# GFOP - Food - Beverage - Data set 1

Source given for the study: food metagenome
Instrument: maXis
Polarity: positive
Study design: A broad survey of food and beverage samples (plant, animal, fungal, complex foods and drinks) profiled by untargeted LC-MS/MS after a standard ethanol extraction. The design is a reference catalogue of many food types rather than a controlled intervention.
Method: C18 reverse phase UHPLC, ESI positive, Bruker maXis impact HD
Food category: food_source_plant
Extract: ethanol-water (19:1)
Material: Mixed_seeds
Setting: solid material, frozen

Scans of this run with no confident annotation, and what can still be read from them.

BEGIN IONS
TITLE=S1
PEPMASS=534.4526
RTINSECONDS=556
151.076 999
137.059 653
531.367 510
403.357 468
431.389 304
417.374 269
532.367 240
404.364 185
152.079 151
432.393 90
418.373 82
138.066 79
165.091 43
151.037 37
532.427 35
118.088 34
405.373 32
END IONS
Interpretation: Best ion formula, uncertain: C33H60NO4+.
Fragment ions: 137.059: C8H9O2+; 151.076: C9H11O2+; 165.091: C10H13O2+; 403.357: C27H47O2+; 404.364: C27H48O2+•; 417.374: C28H49O2+; 431.389: C29H51O2+

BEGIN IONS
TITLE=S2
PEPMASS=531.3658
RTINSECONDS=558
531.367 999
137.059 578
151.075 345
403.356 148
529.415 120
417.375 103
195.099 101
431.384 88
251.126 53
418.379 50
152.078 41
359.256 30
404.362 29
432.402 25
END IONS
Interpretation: Best ion formula, uncertain: C30H52NaO6+.
Fragment ions: 137.059: C8H9O2+; 151.075: C9H11O2+; 195.099: C9H16NaO3+; 431.384: C27H52NaO2+ (loss of C3O4); 531.367: C30H52NaO6+ (precursor)

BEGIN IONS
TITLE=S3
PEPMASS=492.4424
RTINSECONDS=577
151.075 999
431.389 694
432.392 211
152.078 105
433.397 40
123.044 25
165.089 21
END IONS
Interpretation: Best ion formula, uncertain: C31H58NO3+.
Fragment ions: 151.075: C9H11O2+; 431.389: C29H51O2+ (loss of C2H7NO)

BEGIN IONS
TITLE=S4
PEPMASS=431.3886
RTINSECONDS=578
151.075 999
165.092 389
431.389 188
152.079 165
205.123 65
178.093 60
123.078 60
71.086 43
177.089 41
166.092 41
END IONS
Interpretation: Best ion formula, uncertain: C29H51O2+. A better scan would help confirm this.
Fragment ions: 71.086: C5H11+; 151.075: C9H11O2+; 431.389: C29H51O2+ (precursor)

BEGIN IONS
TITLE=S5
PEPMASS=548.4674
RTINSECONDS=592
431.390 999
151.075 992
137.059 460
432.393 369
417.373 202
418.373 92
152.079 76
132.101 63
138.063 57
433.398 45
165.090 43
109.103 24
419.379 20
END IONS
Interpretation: Best ion formula, uncertain: C34H62NO4+.
Fragment ions: 132.101: C6H14NO2+; 137.059: C8H9O2+; 151.075: C9H11O2+; 165.090: C10H13O2+; 417.373: C28H49O2+; 431.390: C29H51O2+

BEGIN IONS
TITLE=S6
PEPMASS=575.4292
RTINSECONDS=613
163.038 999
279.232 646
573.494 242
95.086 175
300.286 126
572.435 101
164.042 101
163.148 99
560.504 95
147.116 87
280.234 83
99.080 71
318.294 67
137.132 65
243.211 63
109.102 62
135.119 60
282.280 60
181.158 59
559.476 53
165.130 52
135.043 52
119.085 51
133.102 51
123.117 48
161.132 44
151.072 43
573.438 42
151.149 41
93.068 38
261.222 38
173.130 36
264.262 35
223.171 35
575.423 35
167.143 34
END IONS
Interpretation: Best ion formula, uncertain: C35H59O6+.
Fragment ions: 95.086: C7H11+; 99.080: C6H11O+; 119.085: C9H11+; 123.117: C9H15+; 133.102: C10H13+; 135.043: C8H7O2+; 137.132: C10H17+; 147.116: C11H15+; 151.149: C11H19+; 161.132: C12H17+; 163.038: C9H7O3+; 163.148: C12H19+; 181.158: C12H21O+; 243.211: C18H27+; 279.232: C18H31O2+

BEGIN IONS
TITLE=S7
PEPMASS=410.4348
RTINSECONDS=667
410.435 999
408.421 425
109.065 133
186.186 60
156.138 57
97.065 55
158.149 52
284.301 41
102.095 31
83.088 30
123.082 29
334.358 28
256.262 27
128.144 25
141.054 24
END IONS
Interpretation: Best ion formula, uncertain: C27H56NO+.
